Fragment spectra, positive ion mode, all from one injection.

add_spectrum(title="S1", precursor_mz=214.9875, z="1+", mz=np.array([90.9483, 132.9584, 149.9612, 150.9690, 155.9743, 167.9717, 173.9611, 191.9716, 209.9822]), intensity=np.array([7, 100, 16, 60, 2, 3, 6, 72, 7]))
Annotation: Reads as inorganic or metal-containing ion. Eluted at 13 s.

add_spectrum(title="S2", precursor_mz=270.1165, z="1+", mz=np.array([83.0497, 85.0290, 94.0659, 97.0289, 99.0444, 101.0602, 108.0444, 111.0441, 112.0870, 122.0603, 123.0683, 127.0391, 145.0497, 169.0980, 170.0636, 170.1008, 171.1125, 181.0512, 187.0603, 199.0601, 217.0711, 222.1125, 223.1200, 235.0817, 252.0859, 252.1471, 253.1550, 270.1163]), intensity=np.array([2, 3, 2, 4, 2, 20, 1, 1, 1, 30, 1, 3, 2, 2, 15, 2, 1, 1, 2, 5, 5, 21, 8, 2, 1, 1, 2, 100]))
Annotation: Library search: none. Tentative formulas, best first: C13H20NO3S+, score 0.49. Neutral losses: CH4S to 222.1125. Low-mass fragments fit 127.0391 C6H7O3+, 122.0603 C7H8NO+, 101.0602 C5H9O2+, 99.0444 C5H7O2+, 97.0289 C5H5O2+, 94.0659 C6H8N+, 85.0290 C4H5O2+, 83.0497 C5H7O+. Eluted at 60 s.

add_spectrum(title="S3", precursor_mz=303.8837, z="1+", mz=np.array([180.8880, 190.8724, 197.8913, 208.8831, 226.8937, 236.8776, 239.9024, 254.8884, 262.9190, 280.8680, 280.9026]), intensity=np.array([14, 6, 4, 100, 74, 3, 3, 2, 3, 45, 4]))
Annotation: Reads as inorganic or metal-containing ion. Eluted at 8 s.

add_spectrum(title="S4", precursor_mz=278.1236, z="1+", mz=np.array([76.9417, 76.9463, 76.9503, 98.9759, 104.1074, 111.0443, 113.0236, 129.0187, 149.9779, 155.0340, 173.0446, 176.0227, 201.0405, 219.0501, 260.1136, 278.1236]), intensity=np.array([2, 3, 3, 3, 2, 1, 12, 7, 2, 22, 31, 2, 2, 21, 3, 100]), ion=["", "", "", "", "C5H14NO+ (loss of C6H6O6)", "C6H7O2+ (loss of C5H13NO5)", "C5H5O3+ (loss of C6H15NO4)", "C5H5O4+ (loss of C6H15NO3)", "", "", "C7H9O5+ (loss of C4H11NO2)", "", "C8H9O6+ (loss of C3H11NO)", "C8H11O7+ (loss of C3H9N)", "C11H18NO6+ (loss of H2O)", "precursor"])
Annotation: [M]+ of C11H20NO7; best candidate, uncertain: C[N+](C)(C)CCOC(=O)CC(O)(CC(=O)O)C(=O)O. Eluted at 59 s.
Chance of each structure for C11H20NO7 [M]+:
C[N+](C)(C)CCOC(=O)CC(O)(CC(=O)O)C(=O)O, p=58%
C[N+](C)(C)CCOC(=O)C(O)(CC(=O)O)CC(=O)O, p=12%
C[N+](C)(C)CCOC(=O)CC(C(=O)O)C(O)C(=O)O, p=6%
none of these, p=24%

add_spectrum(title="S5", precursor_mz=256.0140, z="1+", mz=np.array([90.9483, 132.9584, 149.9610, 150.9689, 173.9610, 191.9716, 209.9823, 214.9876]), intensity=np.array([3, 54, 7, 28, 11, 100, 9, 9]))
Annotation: Reads as inorganic or metal-containing ion. Eluted at 3 s.

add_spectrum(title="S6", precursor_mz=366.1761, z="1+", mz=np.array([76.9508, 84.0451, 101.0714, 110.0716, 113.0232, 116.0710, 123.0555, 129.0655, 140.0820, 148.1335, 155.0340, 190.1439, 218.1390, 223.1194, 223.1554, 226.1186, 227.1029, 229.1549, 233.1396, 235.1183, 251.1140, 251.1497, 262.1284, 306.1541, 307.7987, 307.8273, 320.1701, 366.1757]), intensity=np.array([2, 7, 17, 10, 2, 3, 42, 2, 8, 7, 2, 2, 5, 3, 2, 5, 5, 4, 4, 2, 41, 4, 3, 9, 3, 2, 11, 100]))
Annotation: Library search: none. No confident formula. Neutral losses: CH2O2 to 320.1701. Low-mass fragments fit 148.1335 C7H18NO2+, 140.0820 C6H10N3O+, 129.0655 C5H9N2O2+, 123.0555 C6H7N2O+, 116.0710 C5H10NO2+, 110.0716 C5H8N3+, 101.0714 C4H9N2O+, 84.0451 C4H6NO+. Eluted at 60 s.

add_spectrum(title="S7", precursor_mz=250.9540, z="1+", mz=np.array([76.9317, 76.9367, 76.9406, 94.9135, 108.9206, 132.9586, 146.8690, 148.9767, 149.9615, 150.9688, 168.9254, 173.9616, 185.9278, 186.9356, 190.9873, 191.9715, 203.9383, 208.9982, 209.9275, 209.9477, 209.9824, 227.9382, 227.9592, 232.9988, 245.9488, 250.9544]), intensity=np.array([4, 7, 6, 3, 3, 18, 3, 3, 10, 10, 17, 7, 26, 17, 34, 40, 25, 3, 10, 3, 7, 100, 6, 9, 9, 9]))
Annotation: Reads as inorganic or metal-containing ion. Eluted at 9 s.

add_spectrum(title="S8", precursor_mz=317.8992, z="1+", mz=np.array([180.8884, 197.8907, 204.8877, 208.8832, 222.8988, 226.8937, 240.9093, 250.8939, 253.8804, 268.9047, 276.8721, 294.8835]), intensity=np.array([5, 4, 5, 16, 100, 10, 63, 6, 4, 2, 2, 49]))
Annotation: Reads as inorganic or metal-containing ion. Eluted at 13 s.

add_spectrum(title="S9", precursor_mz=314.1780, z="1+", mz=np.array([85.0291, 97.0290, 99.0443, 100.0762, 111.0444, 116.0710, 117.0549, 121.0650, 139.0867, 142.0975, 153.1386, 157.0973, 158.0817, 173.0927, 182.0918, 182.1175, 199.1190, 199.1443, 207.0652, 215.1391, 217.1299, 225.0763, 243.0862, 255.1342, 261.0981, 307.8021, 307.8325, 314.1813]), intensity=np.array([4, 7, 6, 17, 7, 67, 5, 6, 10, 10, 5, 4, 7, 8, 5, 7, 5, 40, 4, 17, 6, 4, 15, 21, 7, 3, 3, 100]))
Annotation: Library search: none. No confident formula. Low-mass fragments fit 158.0817 C7H12NO3+, 142.0975 C6H12N3O+, 121.0650 C8H9O+, 117.0549 C5H9O3+, 116.0710 C5H10NO2+, 111.0444 C6H7O2+, 100.0762 C5H10NO+, 99.0443 C5H7O2+, 97.0290 C5H5O2+, 85.0291 C4H5O2+. Eluted at 61 s.

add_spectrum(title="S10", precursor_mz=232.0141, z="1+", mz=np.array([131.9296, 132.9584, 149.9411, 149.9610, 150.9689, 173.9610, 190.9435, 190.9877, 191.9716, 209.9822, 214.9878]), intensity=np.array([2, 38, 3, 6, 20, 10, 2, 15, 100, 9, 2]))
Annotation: Reads as inorganic or metal-containing ion. Eluted at 4 s.

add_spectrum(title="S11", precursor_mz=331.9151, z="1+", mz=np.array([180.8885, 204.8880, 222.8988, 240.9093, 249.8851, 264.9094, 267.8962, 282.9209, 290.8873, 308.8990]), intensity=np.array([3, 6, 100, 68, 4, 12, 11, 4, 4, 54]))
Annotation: Reads as inorganic or metal-containing ion. Eluted at 3 s.

add_spectrum(title="S12", precursor_mz=306.1546, z="1+", mz=np.array([76.9500, 76.9537, 85.0289, 87.0446, 111.0445, 113.0235, 139.0027, 155.0343, 157.0138, 157.0498, 183.0290, 185.0446, 185.0809, 201.0754, 229.0709, 247.0815, 260.1198, 260.1486, 288.1103, 288.1427, 306.1549]), intensity=np.array([2, 2, 1, 2, 18, 3, 7, 9, 6, 10, 22, 8, 13, 7, 65, 5, 1, 3, 1, 2, 100]), ion=["", "", "", "", "C6H7O2+ (loss of C7H17NO5)", "C5H5O3+ (loss of C8H19NO4)", "", "C7H7O4+ (loss of C6H17NO3)", "C6H5O5+ (loss of C7H19NO2)", "C7H9O4+ (loss of C6H15NO3)", "", "", "C9H13O4+ (loss of C4H11NO3)", "C9H13O5+ (loss of C4H11NO2)", "C10H13O6+ (loss of C3H11NO)", "C10H15O7+ (loss of C3H9N)", "", "", "", "", "precursor"])
Annotation: Ion formula probably C13H24NO7+. Eluted at 59 s.

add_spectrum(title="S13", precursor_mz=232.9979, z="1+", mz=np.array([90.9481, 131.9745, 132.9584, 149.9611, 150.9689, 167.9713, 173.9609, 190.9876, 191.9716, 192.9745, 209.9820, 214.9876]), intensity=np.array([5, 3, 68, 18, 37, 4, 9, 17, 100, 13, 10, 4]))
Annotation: Reads as inorganic or metal-containing ion. Eluted at 4 s.

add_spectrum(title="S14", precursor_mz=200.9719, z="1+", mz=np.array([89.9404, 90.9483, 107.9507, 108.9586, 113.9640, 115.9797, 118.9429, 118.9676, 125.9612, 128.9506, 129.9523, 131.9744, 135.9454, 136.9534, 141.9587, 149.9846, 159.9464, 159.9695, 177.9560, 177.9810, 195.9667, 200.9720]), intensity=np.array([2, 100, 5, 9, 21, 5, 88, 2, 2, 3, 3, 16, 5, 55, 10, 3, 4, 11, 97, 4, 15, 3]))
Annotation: Reads as inorganic or metal-containing ion. Eluted at 13 s.

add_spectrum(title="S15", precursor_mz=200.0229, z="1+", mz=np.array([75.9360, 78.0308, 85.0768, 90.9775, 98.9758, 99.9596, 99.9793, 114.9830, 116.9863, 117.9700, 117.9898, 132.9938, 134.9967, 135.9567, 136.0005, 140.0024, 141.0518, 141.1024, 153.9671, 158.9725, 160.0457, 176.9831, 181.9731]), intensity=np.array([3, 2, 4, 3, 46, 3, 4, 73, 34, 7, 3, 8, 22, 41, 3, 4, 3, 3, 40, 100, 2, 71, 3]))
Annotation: Reads as inorganic or metal-containing ion. Eluted at 56 s.

add_spectrum(title="S16", precursor_mz=322.1504, z="1+", mz=np.array([81.0343, 85.0294, 87.0446, 101.0601, 102.0918, 111.0444, 112.0509, 113.0237, 113.9797, 129.0182, 139.0023, 148.1337, 151.1235, 155.0338, 157.0499, 183.0293, 201.0401, 201.0756, 217.0712, 218.1381, 227.0550, 227.0915, 245.0655, 262.1297, 263.0770, 278.2225, 280.2021, 322.1501]), intensity=np.array([2, 1, 2, 1, 2, 13, 2, 5, 1, 1, 1, 3, 1, 12, 3, 10, 2, 8, 4, 7, 14, 2, 20, 3, 4, 1, 1, 100]), ion=["C5H5O+", "C4H5O2+", "C4H7O2+", "C5H9O2+", "C5H12NO+", "C6H7O2+", "", "C5H5O3+", "", "C5H5O4+ (loss of C8H19NO4)", "", "C7H18NO2+ (loss of C6H6O6)", "", "C7H7O4+ (loss of C6H17NO4)", "C7H9O4+ (loss of C6H15NO4)", "", "", "C9H13O5+ (loss of C4H11NO3)", "C9H13O6+ (loss of C4H11NO2)", "C10H20NO4+ (loss of C3H4O4)", "C10H11O6+ (loss of C3H13NO2)", "C11H15O5+ (loss of C2H9NO3)", "C10H13O7+ (loss of C3H11NO)", "C11H20NO6+ (loss of C2H4O2)", "C10H15O8+ (loss of C3H9N)", "", "", "precursor"])
Annotation: Ion formula probably C13H24NO8+. Eluted at 59 s.

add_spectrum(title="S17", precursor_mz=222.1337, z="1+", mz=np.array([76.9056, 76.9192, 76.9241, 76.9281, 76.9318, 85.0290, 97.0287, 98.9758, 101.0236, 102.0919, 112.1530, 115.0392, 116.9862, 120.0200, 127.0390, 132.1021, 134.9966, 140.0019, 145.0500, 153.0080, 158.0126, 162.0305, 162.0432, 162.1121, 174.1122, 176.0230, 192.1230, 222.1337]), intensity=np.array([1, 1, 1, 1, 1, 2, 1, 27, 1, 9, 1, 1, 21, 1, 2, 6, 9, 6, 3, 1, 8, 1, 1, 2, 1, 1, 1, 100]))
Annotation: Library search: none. No confident formula. Low-mass fragments fit 132.1021 C6H14NO2+, 102.0919 C5H12NO+. Eluted at 54 s.

add_spectrum(title="S18", precursor_mz=362.2072, z="1+", mz=np.array([84.0815, 85.0291, 100.0762, 103.0546, 114.0552, 116.0709, 120.0810, 129.0544, 131.0493, 147.0655, 165.0759, 201.1386, 202.1229, 204.1021, 219.1499, 229.1341, 230.1177, 247.1441, 263.1111, 263.1391, 345.1803, 362.2088]), intensity=np.array([2, 4, 13, 3, 4, 65, 100, 2, 9, 3, 3, 12, 9, 3, 3, 2, 31, 98, 3, 49, 8, 13]), ion=["", "", "C5H10NO+", "", "", "C5H10NO2+", "C8H10N+", "", "C9H7O+", "", "", "C13H17N2+ (loss of C6H11NO4)", "C13H16NO+ (loss of C6H12N2O3)", "", "", "", "C14H16NO2+ (loss of C5H12N2O2)", "C14H19N2O2+ (loss of C5H9NO2)", "", "C14H19N2O3+ (loss of C5H9NO)", "C19H25N2O4+ (loss of NH3)", "precursor"])
Annotation: Tentatively Val-Phe-Pro, CC(C)C(N)C(=O)NC(Cc1ccccc1)C(=O)N1CCCC1C(=O)O or a related isomer (C19H27N3O4, [M+H]+). Class: Carboxylic acids and derivatives. Eluted at 60 s.

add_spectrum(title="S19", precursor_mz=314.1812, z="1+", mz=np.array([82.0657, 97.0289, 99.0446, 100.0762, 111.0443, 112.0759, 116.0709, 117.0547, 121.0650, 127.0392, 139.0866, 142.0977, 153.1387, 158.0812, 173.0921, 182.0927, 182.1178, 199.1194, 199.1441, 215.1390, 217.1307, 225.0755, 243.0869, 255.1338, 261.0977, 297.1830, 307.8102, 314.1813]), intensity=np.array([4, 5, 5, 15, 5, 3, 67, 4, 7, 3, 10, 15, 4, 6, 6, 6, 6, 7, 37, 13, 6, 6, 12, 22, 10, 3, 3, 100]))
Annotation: Ion formula probably C12H28NO8+. This spectrum alone may not be enough to confirm it. Eluted at 61 s.

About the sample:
Species: Mus musculus
Instrument: Q Exactive
Preparation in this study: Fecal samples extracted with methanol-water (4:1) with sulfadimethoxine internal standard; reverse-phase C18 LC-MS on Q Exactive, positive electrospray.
Health: healthy
Treatment: normal chow diet (control)
Material: feces
Time: day 19
Extract: methanol-water (4:1)
Method: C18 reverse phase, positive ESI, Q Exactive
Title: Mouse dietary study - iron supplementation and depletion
Keywords: Dietary study, iron, metals
MassIVE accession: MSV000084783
